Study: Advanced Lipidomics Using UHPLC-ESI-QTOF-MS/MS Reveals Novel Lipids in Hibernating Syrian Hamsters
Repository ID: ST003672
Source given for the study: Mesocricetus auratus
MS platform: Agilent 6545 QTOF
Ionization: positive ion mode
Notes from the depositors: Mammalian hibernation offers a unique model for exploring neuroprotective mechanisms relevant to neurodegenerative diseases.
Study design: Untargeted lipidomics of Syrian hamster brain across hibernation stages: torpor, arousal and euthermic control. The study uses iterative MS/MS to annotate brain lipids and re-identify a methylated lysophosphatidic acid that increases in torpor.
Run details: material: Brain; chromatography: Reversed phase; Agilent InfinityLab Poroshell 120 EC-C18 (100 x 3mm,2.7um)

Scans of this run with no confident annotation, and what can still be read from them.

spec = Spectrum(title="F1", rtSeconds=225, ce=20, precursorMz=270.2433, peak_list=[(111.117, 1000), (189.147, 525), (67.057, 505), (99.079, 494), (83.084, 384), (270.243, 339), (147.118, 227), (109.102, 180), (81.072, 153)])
Ion formula probably C16H32NO2+. (p = 0.78).
Peak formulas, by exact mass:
- 270.243 C16H32NO2+ precursor
- 147.118 C11H15+ (loss of C5H17NO2)
- 111.117 C8H15+ (loss of C8H17NO2)
- 109.102 C8H13+ (loss of C8H19NO2)
- 99.079 C6H11O+ (loss of C10H21NO)
- 83.084 C6H11+ (loss of C10H21NO2)

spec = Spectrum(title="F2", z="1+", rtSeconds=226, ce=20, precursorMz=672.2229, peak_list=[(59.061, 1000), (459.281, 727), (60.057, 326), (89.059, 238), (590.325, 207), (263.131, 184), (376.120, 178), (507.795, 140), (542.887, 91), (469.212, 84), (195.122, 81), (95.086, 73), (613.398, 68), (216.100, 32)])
Fragments with one fitting formula: 89.059 C4H9O2+, 59.061 C2H7N2+.

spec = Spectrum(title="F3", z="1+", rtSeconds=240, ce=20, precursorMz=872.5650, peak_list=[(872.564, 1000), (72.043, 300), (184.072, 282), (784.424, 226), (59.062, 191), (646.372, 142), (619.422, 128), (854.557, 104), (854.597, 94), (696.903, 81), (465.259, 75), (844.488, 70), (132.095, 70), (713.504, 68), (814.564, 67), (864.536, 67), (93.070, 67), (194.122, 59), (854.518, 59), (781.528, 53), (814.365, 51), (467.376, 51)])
Neutral losses: H2O to 854.557. Fragments with one fitting formula: 72.043 C3H6NO+, 59.062 C2H7N2+.

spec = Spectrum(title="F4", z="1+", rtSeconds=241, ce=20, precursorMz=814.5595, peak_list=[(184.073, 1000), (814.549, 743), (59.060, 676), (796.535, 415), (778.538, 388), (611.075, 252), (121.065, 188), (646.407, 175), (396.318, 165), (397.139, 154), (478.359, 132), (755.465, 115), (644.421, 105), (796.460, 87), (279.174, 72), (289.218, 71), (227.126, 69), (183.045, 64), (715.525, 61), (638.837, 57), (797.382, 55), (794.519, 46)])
Neutral losses: 2 H2O to 778.538. Fragments with one fitting formula: 59.060 C2H7N2+.

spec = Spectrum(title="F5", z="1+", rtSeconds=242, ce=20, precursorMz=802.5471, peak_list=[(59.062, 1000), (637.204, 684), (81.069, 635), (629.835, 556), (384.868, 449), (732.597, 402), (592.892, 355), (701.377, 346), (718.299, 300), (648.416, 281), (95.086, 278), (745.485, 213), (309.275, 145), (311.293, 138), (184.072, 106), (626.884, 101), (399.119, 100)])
Fragments with one fitting formula: 95.086 C7H11+, 59.062 C2H7N2+.

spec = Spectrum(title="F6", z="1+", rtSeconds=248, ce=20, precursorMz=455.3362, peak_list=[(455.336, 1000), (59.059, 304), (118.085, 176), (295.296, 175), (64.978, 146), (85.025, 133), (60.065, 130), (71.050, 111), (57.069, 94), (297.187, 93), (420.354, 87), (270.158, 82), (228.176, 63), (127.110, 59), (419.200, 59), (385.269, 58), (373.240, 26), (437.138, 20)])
Fragments with one fitting formula: 118.085 C5H12NO2+, 59.059 C2H7N2+, 57.069 C4H9+.

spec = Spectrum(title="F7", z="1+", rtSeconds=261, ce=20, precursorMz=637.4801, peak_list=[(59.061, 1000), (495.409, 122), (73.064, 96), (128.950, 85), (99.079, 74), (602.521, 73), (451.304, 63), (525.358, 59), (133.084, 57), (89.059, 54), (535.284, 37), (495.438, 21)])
Fragments with one fitting formula: 89.059 C4H9O2+, 59.061 C2H7N2+.

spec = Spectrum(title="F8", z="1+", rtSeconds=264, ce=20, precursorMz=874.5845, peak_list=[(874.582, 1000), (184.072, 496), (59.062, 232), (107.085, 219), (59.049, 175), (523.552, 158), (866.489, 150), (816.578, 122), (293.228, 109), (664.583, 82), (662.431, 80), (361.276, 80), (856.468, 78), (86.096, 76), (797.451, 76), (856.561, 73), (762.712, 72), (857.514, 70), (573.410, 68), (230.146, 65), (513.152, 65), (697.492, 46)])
Fragments with one fitting formula: 86.096 C5H12N+, 59.062 C2H7N2+, 59.049 C3H7O+.

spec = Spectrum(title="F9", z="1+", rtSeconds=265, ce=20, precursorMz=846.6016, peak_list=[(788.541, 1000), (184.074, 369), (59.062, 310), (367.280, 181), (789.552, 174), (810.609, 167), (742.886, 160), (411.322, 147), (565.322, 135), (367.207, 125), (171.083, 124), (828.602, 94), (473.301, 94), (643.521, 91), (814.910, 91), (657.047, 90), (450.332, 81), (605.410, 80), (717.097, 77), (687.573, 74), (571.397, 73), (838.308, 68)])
Ion formula probably C49H85NO8P+. (p = 0.64).
Peak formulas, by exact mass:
- 643.521 C41H72O3P+
- 565.322 C31H50O7P+
- 473.301 C25H46O6P+
- 367.280 C22H39O4+

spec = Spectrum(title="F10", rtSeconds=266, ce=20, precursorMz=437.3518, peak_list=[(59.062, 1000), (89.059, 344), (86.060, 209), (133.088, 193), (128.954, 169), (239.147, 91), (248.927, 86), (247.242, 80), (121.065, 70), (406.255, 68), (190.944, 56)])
Fragments with one fitting formula: 89.059 C4H9O2+, 86.060 C4H8NO+, 59.062 C2H7N2+.

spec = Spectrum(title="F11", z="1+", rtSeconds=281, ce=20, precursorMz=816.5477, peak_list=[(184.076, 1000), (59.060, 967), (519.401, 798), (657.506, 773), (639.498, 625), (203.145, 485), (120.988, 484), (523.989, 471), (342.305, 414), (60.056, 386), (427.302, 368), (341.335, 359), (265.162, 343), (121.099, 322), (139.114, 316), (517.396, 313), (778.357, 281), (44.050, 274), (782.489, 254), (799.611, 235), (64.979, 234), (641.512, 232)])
Fragments with one fitting formula: 59.060 C2H7N2+, 44.050 C2H6N+.

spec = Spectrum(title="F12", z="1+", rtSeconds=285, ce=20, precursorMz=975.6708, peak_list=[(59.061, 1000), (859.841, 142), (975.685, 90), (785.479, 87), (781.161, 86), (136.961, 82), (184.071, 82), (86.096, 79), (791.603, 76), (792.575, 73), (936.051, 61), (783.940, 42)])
Fragments with one fitting formula: 86.096 C5H12N+, 59.061 C2H7N2+.

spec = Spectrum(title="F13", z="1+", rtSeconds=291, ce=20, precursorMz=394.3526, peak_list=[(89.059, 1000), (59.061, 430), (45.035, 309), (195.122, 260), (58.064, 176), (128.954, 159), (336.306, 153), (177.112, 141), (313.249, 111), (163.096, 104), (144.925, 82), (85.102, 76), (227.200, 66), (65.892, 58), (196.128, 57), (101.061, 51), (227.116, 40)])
Ion formula probably C21H48NO5+. The call may need more than this one scan. (p = 0.78).
Possible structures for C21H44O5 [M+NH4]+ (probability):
- 2-[2-[2-(2-tridecoxyethoxy)ethoxy]ethoxy]ethanol, CCCCCCCCCCCCCOCCOCCOCCOCCO 0.11
- not listed 0.89
Peak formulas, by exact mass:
- 195.122 C8H19O5+ (loss of C13H29N)
- 163.096 C7H15O4+
- 101.061 C5H9O2+
- 85.102 C6H13+
- 45.035 C2H5O+

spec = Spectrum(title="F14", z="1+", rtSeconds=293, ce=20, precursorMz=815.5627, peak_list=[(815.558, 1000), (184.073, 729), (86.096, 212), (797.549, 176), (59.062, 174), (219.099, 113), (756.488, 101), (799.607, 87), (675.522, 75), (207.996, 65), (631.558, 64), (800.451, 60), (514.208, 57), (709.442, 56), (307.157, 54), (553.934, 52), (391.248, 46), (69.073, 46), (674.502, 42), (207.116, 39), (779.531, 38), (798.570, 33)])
Neutral losses: H2O to 797.549, C3H9N to 756.488. Fragments with one fitting formula: 86.096 C5H12N+, 59.062 C2H7N2+.

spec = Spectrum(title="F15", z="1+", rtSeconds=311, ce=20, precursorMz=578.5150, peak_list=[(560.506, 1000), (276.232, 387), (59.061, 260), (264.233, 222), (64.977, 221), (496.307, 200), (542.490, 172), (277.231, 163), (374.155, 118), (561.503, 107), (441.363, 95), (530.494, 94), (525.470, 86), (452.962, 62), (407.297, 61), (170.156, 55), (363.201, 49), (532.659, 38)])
Ion formula probably C36H68NO4+. (p = 0.69).
Peak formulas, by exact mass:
- 560.506 C36H66NO3+ (loss of H2O)
- 542.490 C36H64NO2+ (loss of 2 H2O)
- 530.494 C35H64NO2+ (loss of CH4O2)
- 525.470 C36H61O2+ (loss of 2 H2O + NH3)
- 276.232 C18H30NO+
- 264.233 C17H30NO+
